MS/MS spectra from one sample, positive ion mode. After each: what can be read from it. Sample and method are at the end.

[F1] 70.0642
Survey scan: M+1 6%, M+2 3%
40.072[18]
42.033[100] [C2H4N+]
43.041[63]
49.094[18]
70.064[96] [precursor]
What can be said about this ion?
Likely formula C4H7N ([M+H]+, ion C4H8N+). This scan alone may not settle the call. Estimated probability 0.86. Observed at 159 s. Energy setting: 20.
Chance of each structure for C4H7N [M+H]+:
  1-Pyrroline, C1=NCCC1 (0.14)
  Butyronitrile, CCCC#N (0.08)
  something else (0.78)

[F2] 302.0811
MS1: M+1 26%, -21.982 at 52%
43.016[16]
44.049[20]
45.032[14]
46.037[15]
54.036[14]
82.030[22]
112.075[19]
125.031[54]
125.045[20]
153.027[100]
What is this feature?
By mass alone: 45.032 C2H5O+, 44.049 C2H6N+, 43.016 C2H3O+. Observed at 162 s. Energy setting: 20.

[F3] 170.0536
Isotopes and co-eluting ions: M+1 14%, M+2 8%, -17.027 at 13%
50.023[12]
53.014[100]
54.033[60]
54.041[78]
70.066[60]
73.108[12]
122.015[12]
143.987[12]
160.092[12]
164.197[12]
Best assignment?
By mass alone: 54.033 C3H4N+. Observed at 157 s. Energy setting: 20.

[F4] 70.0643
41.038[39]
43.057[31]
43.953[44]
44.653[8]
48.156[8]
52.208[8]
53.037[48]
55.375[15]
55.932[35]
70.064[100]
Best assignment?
Best ion formula, uncertain: C4H8N+. May be an in-source fragment. Observed at 158 s. Energy setting: 20.

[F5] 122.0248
41.043[35]
56.964[39]
57.986[10]
58.995[100] [C2H3S+]
65.038[29]
71.970[6]
Best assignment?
Composition C3H8NO2S+; not identified further. This scan alone may not settle the call. Estimated probability 0.96. Observed at 162 s. Energy setting: 20.

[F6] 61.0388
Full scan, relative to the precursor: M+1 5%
44.012[100] [CH2NO+]
46.377[26]
52.244[26]
52.533[26]
Best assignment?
[M+H]+ of CH4N2O, probably Urea, NC(N)=O. This scan alone may not settle the call. Estimated probability 0.74. Observed at 162 s. Energy setting: 20.
Chance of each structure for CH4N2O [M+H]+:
  Urea, NC(N)=O (0.74)
  something else (0.26)

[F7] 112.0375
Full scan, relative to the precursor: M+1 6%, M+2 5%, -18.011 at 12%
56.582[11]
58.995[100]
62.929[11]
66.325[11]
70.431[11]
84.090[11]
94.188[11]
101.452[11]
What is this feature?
Composition C5H6NO2+; not identified further. This scan alone may not settle the call. Some main peaks are unassigned, so the spectrum may be mixed. Observed at 161 s. Energy setting: 20.

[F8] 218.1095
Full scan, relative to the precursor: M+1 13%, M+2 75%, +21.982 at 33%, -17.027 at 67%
41.039[19] [C3H5+]
43.017[40] [C2H3O+]
43.053[23] [C3H7+]
44.048[25] [C2H6N+]
46.065[32] [C2H8N+]
70.065[100] [C4H8N+]
71.059[33] [C3H7N2+]
113.069[26] [C5H9N2O+]
114.053[33] [C5H8NO2+]
159.076[25] [C6H11N2O3+]
What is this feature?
[M+H]+ of C8H15N3O4; best candidate, uncertain: Acetylcitrulline, CC(=O)NC(CCCNC(N)=O)C(=O)O. Likely class: Carboxylic acids and derivatives. This scan alone may not settle the call. Estimated probability 0.66. Observed at 160 s. Energy setting: 20.
Chance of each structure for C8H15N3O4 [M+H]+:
  Acetylcitrulline, CC(=O)NC(CCCNC(N)=O)C(=O)O (0.66)
  something else (0.34)

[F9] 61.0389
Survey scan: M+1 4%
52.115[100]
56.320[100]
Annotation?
Best ion formula, uncertain: CH5N2O+. This scan alone may not settle the call. Some main peaks are unassigned, so the spectrum may be mixed. Observed at 160 s. Energy setting: 20.

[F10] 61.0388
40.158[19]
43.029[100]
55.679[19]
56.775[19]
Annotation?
Best ion formula, uncertain: CH5N2O+. This scan alone may not settle the call. Estimated probability 0.73. Observed at 160 s. Energy setting: 20.
Chance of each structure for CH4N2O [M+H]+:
  Urea, NC(N)=O (0.27)
  Formylhydrazine, NNC=O (0.04)
  something else (0.69)

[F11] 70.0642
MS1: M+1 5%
41.037[39] [C3H5+]
41.410[7]
42.033[38] [C2H4N+]
42.890[7]
44.049[36] [C2H6N+]
47.454[7]
55.933[23]
60.392[7]
60.558[7]
70.065[100] [precursor]
Which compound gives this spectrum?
Composition C4H8N+; not identified further. May be an in-source fragment. Estimated probability 0.98. Observed at 158 s. Energy setting: 20.

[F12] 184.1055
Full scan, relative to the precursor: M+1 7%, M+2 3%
41.037[100] [C3H5+]
42.033[80] [C2H4N+]
43.053[50] [C3H7+]
51.010[32]
51.031[53]
56.013[44] [C2H2NO+]
57.987[42]
70.062[79]
70.073[45]
112.017[48]
Which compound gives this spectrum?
Composition C8H14N3O2+; not identified further. This scan alone may not settle the call. Estimated probability 0.91. Observed at 158 s. Energy setting: 20.

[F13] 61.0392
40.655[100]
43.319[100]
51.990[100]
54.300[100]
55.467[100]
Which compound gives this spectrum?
Best ion formula, uncertain: CH5N2O+. This scan alone may not settle the call. Some main peaks are unassigned, so the spectrum may be mixed. Observed at 163 s. Energy setting: 20.

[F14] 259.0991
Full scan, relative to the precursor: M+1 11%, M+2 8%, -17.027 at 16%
43.017[23] [C2H3O+]
55.018[40] [C3H3O+]
55.028[41] [C2H3N2+]
55.053[17] [C4H7+]
57.032[70] [C3H5O+]
69.030[20]
84.079[17] [C5H10N+]
100.020[23]
110.034[100] [C4H4N3O+]
146.035[20] [C7H4N3O+]
Best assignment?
[M+H]+ of C9H14N4O5; best candidate, uncertain: Acadesine, NC(=O)c1ncn(C2OC(CO)C(O)C2O)c1N. This scan alone may not settle the call. Estimated probability 0.54. Observed at 163 s. Energy setting: 20.
Chance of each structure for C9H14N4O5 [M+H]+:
  Acadesine, NC(=O)c1ncn(C2OC(CO)C(O)C2O)c1N (0.54)
  something else (0.46)

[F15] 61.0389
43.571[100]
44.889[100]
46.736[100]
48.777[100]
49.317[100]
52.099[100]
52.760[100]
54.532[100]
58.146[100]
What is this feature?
Best ion formula, uncertain: CH5N2O+. This scan alone may not settle the call. Some main peaks are unassigned, so the spectrum may be mixed. Observed at 158 s. Energy setting: 20.

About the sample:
Organism or sample type: Homo sapiens
Mass spectrometer: Bruker TIMS tof MS
Extract: untreated raw urine
Material: urine
Run details: chromatography: Reversed phase; Bruker Intensity Solo 1.8 C18-2 (2.1 × 100 mm 1.8 μm 90 Å); sample source: Urine; factor: Metabolite peak Area
Project: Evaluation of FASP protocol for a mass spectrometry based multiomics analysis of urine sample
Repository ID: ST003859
